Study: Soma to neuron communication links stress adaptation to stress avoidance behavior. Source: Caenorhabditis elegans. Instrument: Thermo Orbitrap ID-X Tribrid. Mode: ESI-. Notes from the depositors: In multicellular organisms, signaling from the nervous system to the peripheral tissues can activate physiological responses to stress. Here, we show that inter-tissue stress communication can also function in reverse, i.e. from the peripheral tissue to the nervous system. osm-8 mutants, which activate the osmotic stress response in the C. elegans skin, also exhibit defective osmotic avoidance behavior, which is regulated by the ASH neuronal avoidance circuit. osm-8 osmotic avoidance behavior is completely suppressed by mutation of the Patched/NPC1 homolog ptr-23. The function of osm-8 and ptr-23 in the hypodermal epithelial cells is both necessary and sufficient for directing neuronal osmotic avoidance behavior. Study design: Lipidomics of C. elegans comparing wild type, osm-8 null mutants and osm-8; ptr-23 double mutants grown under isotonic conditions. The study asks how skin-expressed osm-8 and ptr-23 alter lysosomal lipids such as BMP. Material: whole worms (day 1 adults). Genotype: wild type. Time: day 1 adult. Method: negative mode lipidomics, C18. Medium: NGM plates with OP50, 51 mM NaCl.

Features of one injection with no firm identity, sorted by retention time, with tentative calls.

dict(id="F1", rtSeconds=448, precursorMz=357.1550, collisionEnergy=30, data={59.0139: (1000, "C2H3O2-"), 87.0090: (528, "C3H3O3-"), 139.9543: 216, 294.0859: 259})
Interpretation: Best ion formula, uncertain: C17H25O8-. Confidence 0.77. The spectrum may be mixed.

dict(id="F2", rtSeconds=448, precursorMz=475.2541, precursorCharge="1-", collisionEnergy=30, data={59.0139: (1000, "C2H3O2-"), 73.0297: (248, "C3H5O2-"), 97.0663: (293, "C6H9O-"), 99.0455: (317, "C5H7O2-"), 231.0297: (239, "C12H7O5-"), 244.9790: 273})
Interpretation: The ion is C23H39O10-. A better scan would help confirm this. Confidence 0.92. The spectrum may be mixed.

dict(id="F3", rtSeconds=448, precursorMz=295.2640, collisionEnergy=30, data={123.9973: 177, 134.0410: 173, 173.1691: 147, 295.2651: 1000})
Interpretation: Best ion formula, uncertain: C19H35O2-. A better scan would help confirm this.

dict(id="F4", rtSeconds=449, precursorMz=255.1235, collisionEnergy=30, data={87.0089: (547, "C3H3O3-"), 175.1177: 374, 255.1233: (1000, "C13H19O5- (precursor)")})
Interpretation: The ion is C13H19O5-. A better scan would help confirm this. Confidence 0.91. The spectrum may be mixed.

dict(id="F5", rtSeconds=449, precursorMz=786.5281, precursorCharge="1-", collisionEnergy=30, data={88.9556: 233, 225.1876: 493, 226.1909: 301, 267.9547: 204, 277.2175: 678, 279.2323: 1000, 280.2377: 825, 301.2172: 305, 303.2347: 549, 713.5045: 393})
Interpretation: Best ion formula, uncertain: C42H77NO10P-. A better scan would help confirm this.

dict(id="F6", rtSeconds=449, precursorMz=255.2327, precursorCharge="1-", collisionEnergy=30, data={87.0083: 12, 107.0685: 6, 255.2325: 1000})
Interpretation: Best ion formula, uncertain: C16H31O2-. A better scan would help confirm this.

dict(id="F7", rtSeconds=449, precursorMz=289.1290, collisionEnergy=30, data={57.0346: (105, "C3H5O-"), 59.0138: (1000, "C2H3O2-"), 60.0170: 86, 87.0088: (99, "C3H3O3-"), 97.0658: (103, "C6H9O-"), 113.0603: (118, "C6H9O2-"), 289.1286: (124, "C13H21O7- (precursor)")})
Interpretation: Best ion formula, uncertain: C13H21O7-. Confidence 0.77. The spectrum may be mixed.

dict(id="F8", rtSeconds=449, precursorMz=287.1134, collisionEnergy=30, data={57.0347: (60, "C3H5O-"), 59.0138: (1000, "C2H3O2-"), 92.0471: 57, 165.1325: 56, 185.9643: 57, 227.9731: 155, 287.1148: (154, "C13H19O7- (precursor)")})
Interpretation: Best ion formula, uncertain: C13H19O7-. Confidence 0.56. The spectrum may be mixed.

dict(id="F9", rtSeconds=450, precursorMz=331.1760, collisionEnergy=30, data={59.0138: (1000, "C2H3O2-"), 87.0085: (99, "C3H3O3-"), 143.0727: 105, 156.8080: 68, 271.1184: (104, "C13H19O6-"), 331.1771: (119, "C16H27O7- (precursor)")})
Interpretation: The ion is C16H27O7-. A better scan would help confirm this. Confidence 0.96. The spectrum may be mixed.

dict(id="F10", rtSeconds=450, precursorMz=297.2796, collisionEnergy=30, data={59.0140: (109, "C2H3O2-"), 155.0042: 97, 297.2813: (1000, "C19H37O2- (precursor)")})
Interpretation: Best ion formula, uncertain: C19H37O2-. A better scan would help confirm this. Confidence 0.88. The spectrum may be mixed.

dict(id="F11", rtSeconds=450, precursorMz=415.1968, collisionEnergy=30, data={59.0138: (1000, "C2H3O2-"), 87.0087: (300, "C3H3O3-"), 88.1193: 122, 143.0711: (176, "C7H11O3-"), 256.1886: 131, 393.2907: 131})
Interpretation: Best ion formula, uncertain: C20H31O9-. Confidence 0.71. The spectrum may be mixed.

dict(id="F12", rtSeconds=450, precursorMz=473.2388, collisionEnergy=30, data={59.0139: (1000, "C2H3O2-"), 87.0090: (442, "C3H3O3-"), 170.9507: 214, 367.7447: 255})
Interpretation: Best ion formula, uncertain: C23H37O10-. This ion alone may not settle the call. Confidence 0.77. The spectrum may be mixed.

dict(id="F13", rtSeconds=450, precursorMz=489.2334, precursorCharge="1-", collisionEnergy=30, data={59.0138: (1000, "C2H3O2-"), 87.0091: (651, "C3H3O3-"), 97.0659: (585, "C6H9O-"), 258.0007: (456, "C9H6O9-•")})
Interpretation: Best ion formula, uncertain: C23H37O11-. This ion alone may not settle the call. Confidence 0.80. The spectrum may be mixed.

dict(id="F14", rtSeconds=450, precursorMz=425.3633, precursorCharge="1-", collisionEnergy=30, data={59.0140: (899, "C2H3O2-"), 123.8330: 490, 244.9465: 427, 278.1914: 412, 325.3305: 543, 383.3520: (1000, "C24H47O3-")})
Interpretation: Best ion formula, uncertain: C26H49O4-. Confidence 0.77. The spectrum may be mixed.
Ranked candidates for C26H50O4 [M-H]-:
  16% 2-(acetyloxy)tetracosanoic acid, CCCCCCCCCCCCCCCCCCCCCCC(OC(C)=O)C(=O)O
  6% 2-acetyloxy-22-methyltricosanoic acid, CC(=O)OC(CCCCCCCCCCCCCCCCCCCC(C)C)C(=O)O
  78% other

dict(id="F15", rtSeconds=450, precursorMz=459.2594, collisionEnergy=30, data={59.0138: (1000, "C2H3O2-"), 87.0089: (246, "C3H3O3-"), 90.8765: 192, 94.8824: 147, 113.0605: (181, "C6H9O2-"), 219.7926: 170, 333.8874: 165})
Interpretation: Best ion formula, uncertain: C23H39O9-. Confidence 0.58. The spectrum may be mixed.

dict(id="F16", rtSeconds=451, precursorMz=297.2433, precursorCharge="1-", collisionEnergy=30, data={59.0140: (56, "C2H3O2-"), 215.0927: 51, 297.2441: (1000, "C18H33O3- (precursor)")})
Interpretation: The ion is C18H33O3-. A better scan would help confirm this. Confidence 0.96. The spectrum may be mixed.
